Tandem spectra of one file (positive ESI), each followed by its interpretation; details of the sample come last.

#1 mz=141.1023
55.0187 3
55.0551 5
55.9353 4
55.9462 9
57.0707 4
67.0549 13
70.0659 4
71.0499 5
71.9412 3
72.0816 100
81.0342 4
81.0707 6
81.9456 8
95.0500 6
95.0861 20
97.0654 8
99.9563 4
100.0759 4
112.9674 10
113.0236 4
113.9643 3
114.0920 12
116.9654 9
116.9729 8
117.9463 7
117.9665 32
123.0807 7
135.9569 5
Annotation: Likely formula C7H12N2O ([M+H]+, ion C7H13N2O+). Observed at 1.5 min.
Peak formulas, by exact mass: 114.0920 C6H12NO+ (loss of HCN) | 97.0654 C6H9O+ (loss of CH4N2) | 95.0500 C6H7O+ (loss of CH6N2) | 81.0707 C6H9+ (loss of CH4N2O) | 72.0816 C4H10N+ (loss of C3H3NO) | 71.0499 C4H7O+ (loss of C3H6N2) | 67.0549 C5H7+ (loss of C2H6N2O) | 57.0707 C4H9+ (loss of C3H4N2O) | 55.0551 C4H7+ (loss of C3H6N2O)

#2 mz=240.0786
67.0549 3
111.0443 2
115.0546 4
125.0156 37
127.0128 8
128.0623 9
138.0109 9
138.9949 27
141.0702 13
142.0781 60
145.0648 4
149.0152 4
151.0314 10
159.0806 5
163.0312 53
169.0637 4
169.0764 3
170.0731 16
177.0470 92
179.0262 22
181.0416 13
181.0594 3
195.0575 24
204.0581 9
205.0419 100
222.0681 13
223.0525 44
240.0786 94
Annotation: [M+H]+ of C12H14ClNO2; best candidate, uncertain: Hydroxynorketamine, NC1(c2ccccc2Cl)CCCC(O)C1=O. Likely class: Benzene and substituted derivatives. Observed at 1.4 min.
Structure candidates for C12H14ClNO2 [M+H]+, most likely first: Hydroxynorketamine, NC1(c2ccccc2Cl)CCCC(O)C1=O, p=0.70 | 2-amino-2-(2-chlorophenyl)-5-hydroxycyclohexan-1-one, NC1(c2ccccc2Cl)CCC(O)CC1=O, p=0.08 | something else, p=0.22
Peak formulas, by exact mass: 240.0786 C12H15ClNO2+ (precursor) | 223.0525 C12H12ClO2+ (loss of NH3) | 205.0419 C12H10ClO+ (loss of H2O + NH3) | 204.0581 C12H11ClN+ (loss of 2 H2O) | 195.0575 C11H12ClO+ (loss of CH3NO) | 181.0416 C10H10ClO+ (loss of C2H5NO) | 179.0262 C10H8ClO+ (loss of C2H7NO) | 177.0470 C11H10Cl+ (loss of CH5NO2) | 170.0731 C9H13ClN+ (loss of C3H2O2) | 163.0312 C10H8Cl+ (loss of C2H7NO2) | 159.0806 C11H11O+ (loss of CH4ClNO) | 151.0314 C9H8Cl+ (loss of C3H7NO2) | 142.0781 C11H10+• | 141.0702 C11H9+ (loss of CH6ClNO2) | 138.9949 C7H4ClO+ (loss of C5H11NO) | 138.0109 C7H5ClN+ (loss of C5H10O2) | 125.0156 C7H6Cl+ (loss of C5H9NO2)

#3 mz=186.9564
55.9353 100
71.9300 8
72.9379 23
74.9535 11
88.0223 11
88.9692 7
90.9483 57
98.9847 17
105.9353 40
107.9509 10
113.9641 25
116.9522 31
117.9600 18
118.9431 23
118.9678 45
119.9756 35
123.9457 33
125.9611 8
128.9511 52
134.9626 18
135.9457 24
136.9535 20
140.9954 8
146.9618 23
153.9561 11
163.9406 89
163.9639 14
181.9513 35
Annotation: Likely inorganic or metal-containing ion. Observed at 1.4 min.

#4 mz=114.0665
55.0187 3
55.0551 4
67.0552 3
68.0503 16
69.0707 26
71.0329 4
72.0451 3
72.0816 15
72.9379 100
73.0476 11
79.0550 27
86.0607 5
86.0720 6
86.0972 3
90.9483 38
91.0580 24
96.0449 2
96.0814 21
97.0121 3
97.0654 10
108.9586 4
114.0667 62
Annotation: Composition C4H8N3O+; not identified further. Observed at 1.5 min.

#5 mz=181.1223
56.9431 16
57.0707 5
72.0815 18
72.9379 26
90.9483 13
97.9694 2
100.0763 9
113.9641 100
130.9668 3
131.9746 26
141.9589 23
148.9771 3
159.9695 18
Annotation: Tentative composition C11H17O2+. This spectrum alone may not be enough to confirm it. Much of the strong signal is not assigned to this ion. Observed at 1.6 min.

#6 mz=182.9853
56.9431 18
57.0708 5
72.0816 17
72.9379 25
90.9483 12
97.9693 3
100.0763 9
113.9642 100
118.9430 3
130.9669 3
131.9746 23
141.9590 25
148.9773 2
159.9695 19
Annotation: Likely inorganic or metal-containing ion. Observed at 1.5 min.

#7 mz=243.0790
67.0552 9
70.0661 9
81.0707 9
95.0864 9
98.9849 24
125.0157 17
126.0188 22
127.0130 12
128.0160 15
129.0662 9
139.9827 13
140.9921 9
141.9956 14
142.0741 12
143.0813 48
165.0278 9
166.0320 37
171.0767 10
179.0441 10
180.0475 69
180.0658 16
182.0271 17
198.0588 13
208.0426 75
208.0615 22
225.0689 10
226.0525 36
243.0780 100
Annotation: Likely iron adduct ion: FeC9H19N2O2+. Observed at 1.5 min.

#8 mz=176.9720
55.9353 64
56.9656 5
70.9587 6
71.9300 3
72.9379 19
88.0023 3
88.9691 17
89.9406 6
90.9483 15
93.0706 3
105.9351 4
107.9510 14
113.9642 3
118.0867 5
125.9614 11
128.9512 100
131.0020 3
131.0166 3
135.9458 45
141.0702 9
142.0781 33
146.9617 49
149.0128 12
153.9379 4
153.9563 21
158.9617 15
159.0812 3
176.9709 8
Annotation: Likely inorganic or metal-containing ion. Observed at 1.4 min.

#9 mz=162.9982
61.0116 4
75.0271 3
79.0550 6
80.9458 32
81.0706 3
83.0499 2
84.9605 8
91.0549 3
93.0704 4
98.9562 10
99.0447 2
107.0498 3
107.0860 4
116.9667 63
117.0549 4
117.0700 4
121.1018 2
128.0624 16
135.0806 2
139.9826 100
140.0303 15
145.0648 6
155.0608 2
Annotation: Likely inorganic or metal-containing ion. A better scan would help confirm this. Observed at 1.3 min.

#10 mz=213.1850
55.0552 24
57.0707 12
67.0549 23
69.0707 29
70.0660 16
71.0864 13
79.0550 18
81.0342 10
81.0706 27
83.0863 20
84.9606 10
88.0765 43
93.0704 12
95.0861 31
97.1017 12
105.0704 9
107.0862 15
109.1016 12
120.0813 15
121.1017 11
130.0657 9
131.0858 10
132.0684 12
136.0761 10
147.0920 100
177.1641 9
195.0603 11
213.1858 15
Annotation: By mass alone: 109.1016 C8H13+, 97.1017 C7H13+, 95.0861 C7H11+, 83.0863 C6H11+, 81.0706 C6H9+, 71.0864 C5H11+, 69.0707 C5H9+, 67.0549 C5H7+, 57.0707 C4H9+, 55.0552 C4H7+. No confident formula. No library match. Observed at 1.5 min.

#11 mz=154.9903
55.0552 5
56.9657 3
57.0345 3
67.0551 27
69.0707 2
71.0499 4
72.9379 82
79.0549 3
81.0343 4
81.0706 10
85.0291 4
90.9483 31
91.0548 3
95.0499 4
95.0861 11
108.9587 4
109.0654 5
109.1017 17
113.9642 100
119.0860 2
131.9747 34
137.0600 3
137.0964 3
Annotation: Likely iron adduct ion: FeC4H7N2O+. Observed at 1.4 min.

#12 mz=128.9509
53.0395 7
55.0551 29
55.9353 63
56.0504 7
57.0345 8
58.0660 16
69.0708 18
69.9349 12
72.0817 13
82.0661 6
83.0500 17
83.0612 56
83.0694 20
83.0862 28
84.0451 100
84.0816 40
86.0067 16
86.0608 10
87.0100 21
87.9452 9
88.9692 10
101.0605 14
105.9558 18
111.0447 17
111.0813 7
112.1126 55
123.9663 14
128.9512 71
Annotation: No confident formula. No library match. Observed at 1.5 min.

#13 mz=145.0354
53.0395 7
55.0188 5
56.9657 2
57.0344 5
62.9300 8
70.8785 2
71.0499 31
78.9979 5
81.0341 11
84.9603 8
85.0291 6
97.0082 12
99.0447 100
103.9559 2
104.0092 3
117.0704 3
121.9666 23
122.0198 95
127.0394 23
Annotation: No confident formula. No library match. Observed at 1.6 min.

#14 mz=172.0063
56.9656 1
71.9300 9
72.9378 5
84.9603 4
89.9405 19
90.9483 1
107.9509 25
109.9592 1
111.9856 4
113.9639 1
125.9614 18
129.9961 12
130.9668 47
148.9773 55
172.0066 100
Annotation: Likely inorganic or metal-containing ion. Observed at 1.6 min.

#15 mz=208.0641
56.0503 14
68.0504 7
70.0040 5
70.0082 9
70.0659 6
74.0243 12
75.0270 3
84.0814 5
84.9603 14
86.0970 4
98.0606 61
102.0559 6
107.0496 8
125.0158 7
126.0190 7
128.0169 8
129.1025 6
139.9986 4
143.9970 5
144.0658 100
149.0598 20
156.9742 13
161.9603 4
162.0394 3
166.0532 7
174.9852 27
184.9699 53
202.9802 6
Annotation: [M+H]+ of C7H13NO4S; best candidate, uncertain: N-Acetylmethionine sulfoxide, CC(=O)NC(CCS(C)=O)C(=O)O. Likely class: Carboxylic acids and derivatives. Observed at 1.4 min.
Structure candidates for C7H13NO4S [M+H]+, most likely first: N-Acetylmethionine sulfoxide, CC(=O)NC(CCS(C)=O)C(=O)O, p=0.65 | something else, p=0.35
Peak formulas, by exact mass: 166.0532 C5H12NO3S+ (loss of C2H2O) | 144.0658 C6H10NO3+ (loss of CH4OS) | 128.0169 C5H6NOS+ (loss of C2H8O3) | 126.0190 C5H4NO3+ (loss of C2H10OS) | 107.0496 C7H7O+ (loss of H7NO3S) | 102.0559 C4H8NO2+ (loss of C3H6O2S) | 98.0606 C5H8NO+ (loss of C2H6O3S) | 86.0970 C5H12N+ (loss of C2H2O4S) | 84.0814 C5H10N+ (loss of C2H4O4S) | 74.0243 C2H4NO2+ (loss of C5H10O2S) | 70.0659 C4H8N+ (loss of C3H6O4S) | 68.0504 C4H6N+ (loss of C3H8O4S) | 56.0503 C3H6N+ (loss of C4H8O4S)

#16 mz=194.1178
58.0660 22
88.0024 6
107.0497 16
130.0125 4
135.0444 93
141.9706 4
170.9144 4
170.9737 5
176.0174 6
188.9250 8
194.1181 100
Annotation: [M]+ of C11H16NO2; best candidate, uncertain: (4-carboxyphenyl)methyl-trimethylazanium, C[N+](C)(C)Cc1ccc(C(=O)O)cc1. A better scan would help confirm this. Observed at 1.3 min.
Structure candidates for C11H16NO2 [M]+, most likely first: (4-carboxyphenyl)methyl-trimethylazanium, C[N+](C)(C)Cc1ccc(C(=O)O)cc1, p=0.62 | (3-carboxyphenyl)methyl-trimethylazanium, C[N+](C)(C)Cc1cccc(C(=O)O)c1, p=0.03 | something else, p=0.35
Peak formulas, by exact mass: 194.1181 C11H16NO2+ (precursor) | 135.0444 C8H7O2+ (loss of C3H9N) | 107.0497 C7H7O+ (loss of C4H9NO) | 58.0660 C3H8N+ (loss of C8H8O2)

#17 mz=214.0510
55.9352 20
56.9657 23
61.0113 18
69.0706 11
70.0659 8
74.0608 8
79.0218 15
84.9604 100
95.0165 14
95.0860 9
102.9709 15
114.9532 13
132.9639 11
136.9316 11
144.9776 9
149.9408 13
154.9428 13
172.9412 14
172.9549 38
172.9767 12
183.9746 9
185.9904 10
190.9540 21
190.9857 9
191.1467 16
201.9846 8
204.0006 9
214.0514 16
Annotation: Tentative composition C7H13NNaO3S+. Another ion of the same compound would help confirm this. Observed at 1.6 min.

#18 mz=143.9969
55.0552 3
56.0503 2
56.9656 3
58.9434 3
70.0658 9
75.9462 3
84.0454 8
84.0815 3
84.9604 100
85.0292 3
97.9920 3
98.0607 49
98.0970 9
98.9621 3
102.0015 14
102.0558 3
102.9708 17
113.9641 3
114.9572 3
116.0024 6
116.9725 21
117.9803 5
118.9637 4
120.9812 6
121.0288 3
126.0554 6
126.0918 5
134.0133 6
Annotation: Likely calcium adduct ion: CaC4H5N2Na+. A better scan would help confirm this. Observed at 1.6 min.

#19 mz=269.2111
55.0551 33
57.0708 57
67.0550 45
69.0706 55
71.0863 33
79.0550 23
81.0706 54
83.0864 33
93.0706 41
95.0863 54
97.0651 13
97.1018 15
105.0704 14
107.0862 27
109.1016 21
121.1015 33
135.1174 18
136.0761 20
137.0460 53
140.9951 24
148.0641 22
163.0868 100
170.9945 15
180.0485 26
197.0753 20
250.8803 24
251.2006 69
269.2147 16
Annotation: Composition C16H29O3+; not identified further. Observed at 1.3 min.
Peak formulas, by exact mass: 269.2147 C16H29O3+ (precursor) | 135.1174 C10H15+ (loss of C6H14O3) | 121.1015 C9H13+ (loss of C7H16O3) | 109.1016 C8H13+ (loss of C8H16O3) | 107.0862 C8H11+ (loss of C8H18O3) | 105.0704 C8H9+ (loss of C8H20O3) | 97.1018 C7H13+ (loss of C9H16O3) | 97.0651 C6H9O+ (loss of C10H20O2) | 95.0863 C7H11+ (loss of C9H18O3) | 93.0706 C7H9+ (loss of C9H20O3) | 83.0864 C6H11+ (loss of C10H18O3) | 81.0706 C6H9+ (loss of C10H20O3) | 79.0550 C6H7+ (loss of C10H22O3) | 71.0863 C5H11+ (loss of C11H18O3) | 69.0706 C5H9+ | 67.0550 C5H7+ | 57.0708 C4H9+ | 55.0551 C4H7+

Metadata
Sample origin: Mus musculus
Mass spectrometer: Q Exactive Plus
Sample metadata: health: influenza; latitude and longitude as deposited: 35.19 N, 97.44 W; method: C8 reverse phase, positive polarity, ddMS2, Q Exactive Plus; material: lung tissue; treatment: influenza A virus infection; extract: methanol-water then dichloromethane-methanol
Title: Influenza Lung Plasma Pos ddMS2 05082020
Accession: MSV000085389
